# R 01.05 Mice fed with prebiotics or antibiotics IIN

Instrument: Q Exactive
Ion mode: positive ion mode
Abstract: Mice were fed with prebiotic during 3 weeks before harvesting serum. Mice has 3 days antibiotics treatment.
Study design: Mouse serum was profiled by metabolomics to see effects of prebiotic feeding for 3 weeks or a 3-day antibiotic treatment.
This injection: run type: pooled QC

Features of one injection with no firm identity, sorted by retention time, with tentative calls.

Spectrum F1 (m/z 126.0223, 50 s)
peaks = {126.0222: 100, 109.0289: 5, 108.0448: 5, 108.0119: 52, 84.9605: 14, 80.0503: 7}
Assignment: [M+H]+ of C2H7NO3S, probably Taurine, NCCS(=O)(=O)O.
Structure candidates for C2H7NO3S [M+H]+, most likely first: Taurine, NCCS(=O)(=O)O, p=0.86; other, p=0.14
Peaks: 108.0119 C2H6NO2S+ (H2O lost); 126.0222 C2H8NO3S+ (precursor)

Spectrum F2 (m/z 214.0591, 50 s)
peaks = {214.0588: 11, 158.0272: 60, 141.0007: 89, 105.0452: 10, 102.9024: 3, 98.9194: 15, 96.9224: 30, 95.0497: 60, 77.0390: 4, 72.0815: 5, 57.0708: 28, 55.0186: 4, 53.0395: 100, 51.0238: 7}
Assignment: Best ion formula, uncertain: C6H13KN3O3+. This ion alone may not settle the call.
Peaks: 51.0238 C4H3+ (C2H10KN3O3 lost); 53.0395 C4H5+ (C2H8KN3O3 lost); 57.0708 C4H9+ (C2H4KN3O3 lost); 72.0815 C4H10N+ (C2H3KN2O3 lost); 105.0452 C6H5N2+ (H8KNO3 lost); 214.0588 C6H13KN3O3+ (precursor)

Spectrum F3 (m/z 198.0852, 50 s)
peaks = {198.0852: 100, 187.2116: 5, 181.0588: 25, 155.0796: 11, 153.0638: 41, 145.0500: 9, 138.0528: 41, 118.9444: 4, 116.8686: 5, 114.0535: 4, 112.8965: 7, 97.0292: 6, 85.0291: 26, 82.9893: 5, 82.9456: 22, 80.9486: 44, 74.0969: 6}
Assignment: Ion formula C6H13N3NaO3+; adduct and structure open. Likely class: Carboxylic acids and derivatives.
Peaks: 74.0969 C4H12N+ (C2HN2NaO3 lost); 85.0291 C4H5O2+ (C2H8N3NaO lost); 97.0292 C5H5O2+ (CH8N3NaO lost); 114.0535 C3H9NNaO2+ (C3H4N2O lost); 138.0528 C5H9NNaO2+ (CH4N2O lost); 153.0638 C5H10N2NaO2+ (CH3NO lost); 155.0796 C5H12N2NaO2+ (HNCO lost); 181.0588 C6H10N2NaO3+ (NH3 lost); 198.0852 C6H13N3NaO3+ (precursor)

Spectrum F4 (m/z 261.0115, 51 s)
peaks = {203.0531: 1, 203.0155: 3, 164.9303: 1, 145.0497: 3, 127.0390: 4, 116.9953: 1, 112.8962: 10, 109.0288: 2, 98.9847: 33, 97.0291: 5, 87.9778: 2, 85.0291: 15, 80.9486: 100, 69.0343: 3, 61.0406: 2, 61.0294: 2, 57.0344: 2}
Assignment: Losses from the precursor: C6H12O6 to 80.9486.

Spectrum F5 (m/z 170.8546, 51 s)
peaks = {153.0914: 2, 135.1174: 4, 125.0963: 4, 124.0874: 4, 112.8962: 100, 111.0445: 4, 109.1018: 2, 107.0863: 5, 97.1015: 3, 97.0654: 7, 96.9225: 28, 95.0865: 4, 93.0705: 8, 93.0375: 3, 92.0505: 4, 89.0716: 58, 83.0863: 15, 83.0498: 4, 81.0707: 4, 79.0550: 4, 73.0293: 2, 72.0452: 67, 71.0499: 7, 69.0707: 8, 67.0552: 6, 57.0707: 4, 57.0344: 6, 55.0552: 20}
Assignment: No annotation.

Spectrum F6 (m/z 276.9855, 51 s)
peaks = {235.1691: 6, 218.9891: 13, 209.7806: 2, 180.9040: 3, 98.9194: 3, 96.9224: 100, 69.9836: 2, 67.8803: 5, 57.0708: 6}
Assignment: Likely inorganic or metal-containing ion.

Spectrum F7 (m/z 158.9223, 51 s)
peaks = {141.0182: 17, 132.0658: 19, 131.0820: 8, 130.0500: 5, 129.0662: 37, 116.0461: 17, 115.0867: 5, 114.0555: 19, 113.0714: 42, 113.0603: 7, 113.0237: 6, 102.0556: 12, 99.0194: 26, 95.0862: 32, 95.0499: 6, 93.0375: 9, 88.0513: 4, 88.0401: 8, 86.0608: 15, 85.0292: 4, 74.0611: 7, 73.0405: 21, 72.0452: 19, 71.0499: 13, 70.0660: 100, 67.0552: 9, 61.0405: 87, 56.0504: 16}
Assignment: Not annotated.

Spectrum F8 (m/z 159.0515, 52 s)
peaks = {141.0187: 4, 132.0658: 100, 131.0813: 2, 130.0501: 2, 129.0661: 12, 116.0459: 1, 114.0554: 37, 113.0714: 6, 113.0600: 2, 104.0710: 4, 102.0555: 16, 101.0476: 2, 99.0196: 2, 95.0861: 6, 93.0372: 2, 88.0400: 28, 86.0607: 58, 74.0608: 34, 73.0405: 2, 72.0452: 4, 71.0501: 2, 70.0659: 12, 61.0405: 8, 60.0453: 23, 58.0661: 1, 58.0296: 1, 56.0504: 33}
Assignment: Best ion formula, uncertain: C4H7N4O3+. Much of the strong signal is not assigned to this ion.

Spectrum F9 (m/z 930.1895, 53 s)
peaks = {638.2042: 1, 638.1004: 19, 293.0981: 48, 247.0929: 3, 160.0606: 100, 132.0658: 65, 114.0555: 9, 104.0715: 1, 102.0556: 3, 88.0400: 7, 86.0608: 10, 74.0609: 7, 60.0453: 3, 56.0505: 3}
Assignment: Not annotated.

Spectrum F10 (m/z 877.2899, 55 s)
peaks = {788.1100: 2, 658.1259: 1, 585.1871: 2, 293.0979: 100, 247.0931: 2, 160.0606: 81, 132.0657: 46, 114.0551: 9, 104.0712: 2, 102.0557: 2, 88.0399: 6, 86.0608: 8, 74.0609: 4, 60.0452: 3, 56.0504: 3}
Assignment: Unknown.

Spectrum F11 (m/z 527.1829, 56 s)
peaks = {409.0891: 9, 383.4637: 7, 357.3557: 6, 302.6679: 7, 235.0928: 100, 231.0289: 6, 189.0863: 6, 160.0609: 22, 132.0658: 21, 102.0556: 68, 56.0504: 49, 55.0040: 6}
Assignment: Not annotated.

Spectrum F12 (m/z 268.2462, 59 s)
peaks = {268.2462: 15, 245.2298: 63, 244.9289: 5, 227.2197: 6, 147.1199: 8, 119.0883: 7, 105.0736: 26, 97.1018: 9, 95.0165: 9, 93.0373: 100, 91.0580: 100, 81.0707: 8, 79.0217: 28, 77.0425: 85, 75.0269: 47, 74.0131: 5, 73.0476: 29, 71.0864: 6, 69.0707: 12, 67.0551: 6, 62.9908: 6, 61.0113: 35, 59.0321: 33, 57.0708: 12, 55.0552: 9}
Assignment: No confident match or formula.

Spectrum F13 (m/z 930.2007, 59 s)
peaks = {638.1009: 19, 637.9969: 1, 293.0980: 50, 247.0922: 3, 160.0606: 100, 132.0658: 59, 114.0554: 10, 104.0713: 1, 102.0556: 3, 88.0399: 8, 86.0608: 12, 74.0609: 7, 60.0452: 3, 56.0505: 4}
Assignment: Unknown.

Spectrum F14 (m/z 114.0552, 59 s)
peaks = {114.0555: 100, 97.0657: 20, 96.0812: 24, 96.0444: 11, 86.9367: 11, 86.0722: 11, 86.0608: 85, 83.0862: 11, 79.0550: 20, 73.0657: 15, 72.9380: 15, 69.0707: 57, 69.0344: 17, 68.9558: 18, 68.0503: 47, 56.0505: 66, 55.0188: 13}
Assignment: C5H8NO2+; most likely C5H7NO2 as [M+H]+. No structure assigned. This scan alone may not settle the call.
Structure candidates for C5H7NO2 [M+H]+, most likely first: Glutarimide, O=C1CCCC(=O)N1, p=0.36; other, p=0.64
Peaks: 55.0188 C3H3O+ (C2H5NO lost); 56.0505 C3H6N+ (C2H2O2 lost); 68.0503 C4H6N+ (CH2O2 lost); 69.0344 C4H5O+ (CH3NO lost); 86.0608 C4H8NO+ (CO lost); 96.0444 C5H6NO+ (H2O lost); 114.0555 C5H8NO2+ (precursor)

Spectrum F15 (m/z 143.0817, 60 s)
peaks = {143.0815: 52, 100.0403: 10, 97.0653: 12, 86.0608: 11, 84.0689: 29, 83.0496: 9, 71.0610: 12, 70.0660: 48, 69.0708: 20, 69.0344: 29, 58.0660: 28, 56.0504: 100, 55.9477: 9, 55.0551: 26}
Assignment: C6H11N2O2+; most likely C6H10N2O2 as [M+H]+. No structure assigned.
Structure candidates for C6H10N2O2 [M+H]+, most likely first: 1,5,6,7,8,8a-hexahydro-[1,3]oxazolo[3,4-a]pyrazin-3-one, O=C1OCC2CNCCN12, p=0.47; other, p=0.53
Peaks: 55.0551 C4H7+ (C2H4N2O2 lost); 56.0504 C3H6N+ (C3H5NO2 lost); 58.0660 C3H8N+ (C3H3NO2 lost); 69.0344 C4H5O+ (C2H6N2O lost); 69.0708 C5H9+ (CH2N2O2 lost); 70.0660 C4H8N+ (C2H3NO2 lost); 71.0610 C3H7N2+ (C3H4O2 lost); 83.0496 C5H7O+ (CH4N2O lost); 86.0608 C4H8NO+ (C2H3NO lost); 100.0403 C4H6NO2+ (C2H5N lost); 143.0815 C6H11N2O2+ (precursor)

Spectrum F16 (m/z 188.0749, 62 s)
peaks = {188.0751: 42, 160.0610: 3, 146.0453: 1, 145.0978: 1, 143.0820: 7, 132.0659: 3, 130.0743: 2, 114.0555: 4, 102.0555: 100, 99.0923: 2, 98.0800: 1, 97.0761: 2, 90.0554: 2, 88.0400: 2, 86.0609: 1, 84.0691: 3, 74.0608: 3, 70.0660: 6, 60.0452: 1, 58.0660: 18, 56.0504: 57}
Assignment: Formula candidates: C8H14NO2S+, score 0.46.

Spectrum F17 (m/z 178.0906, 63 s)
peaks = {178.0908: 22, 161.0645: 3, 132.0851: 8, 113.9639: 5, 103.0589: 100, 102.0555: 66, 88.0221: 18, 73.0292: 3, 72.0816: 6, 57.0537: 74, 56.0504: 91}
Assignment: Ion formula C6H13N2O4+; adduct and structure open. The selected precursor is its M+1 isotope peak.

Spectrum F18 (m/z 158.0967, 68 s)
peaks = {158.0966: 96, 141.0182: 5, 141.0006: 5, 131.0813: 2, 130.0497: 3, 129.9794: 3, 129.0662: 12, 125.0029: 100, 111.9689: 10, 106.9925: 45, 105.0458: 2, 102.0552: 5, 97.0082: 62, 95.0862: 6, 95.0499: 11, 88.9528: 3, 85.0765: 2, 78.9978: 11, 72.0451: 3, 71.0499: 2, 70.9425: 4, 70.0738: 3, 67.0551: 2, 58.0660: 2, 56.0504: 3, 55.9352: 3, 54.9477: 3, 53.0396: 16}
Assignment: No annotation.

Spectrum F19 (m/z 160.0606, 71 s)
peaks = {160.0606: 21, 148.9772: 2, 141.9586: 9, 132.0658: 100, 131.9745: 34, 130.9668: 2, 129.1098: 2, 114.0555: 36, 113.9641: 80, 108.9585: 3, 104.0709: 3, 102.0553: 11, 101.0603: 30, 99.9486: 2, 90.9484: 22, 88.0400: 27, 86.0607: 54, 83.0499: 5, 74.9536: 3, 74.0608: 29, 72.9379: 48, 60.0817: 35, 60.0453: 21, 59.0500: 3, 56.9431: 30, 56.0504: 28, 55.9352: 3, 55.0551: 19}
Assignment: Best ion formula, uncertain: C6H10NO4+. May be an in-source fragment.
Peaks: 55.0551 C4H7+ (C2H3NO4 lost); 56.0504 C3H6N+ (C3H4O4 lost); 60.0453 C2H6NO+ (C4H4O3 lost); 60.0817 C3H10N+ (C3O4 lost); 74.0608 C3H8NO+ (C3H2O3 lost); 83.0499 C5H7O+ (CH3NO3 lost); 86.0607 C4H8NO+ (C2H2O3 lost); 88.0400 C3H6NO2+ (C3H4O2 lost); 101.0603 C5H9O2+ (CHNO2 lost); 102.0553 C4H8NO2+ (C2H2O2 lost); 114.0555 C5H8NO2+ (CH2O2 lost); 132.0658 C5H10NO3+ (CO lost); 160.0606 C6H10NO4+ (precursor)
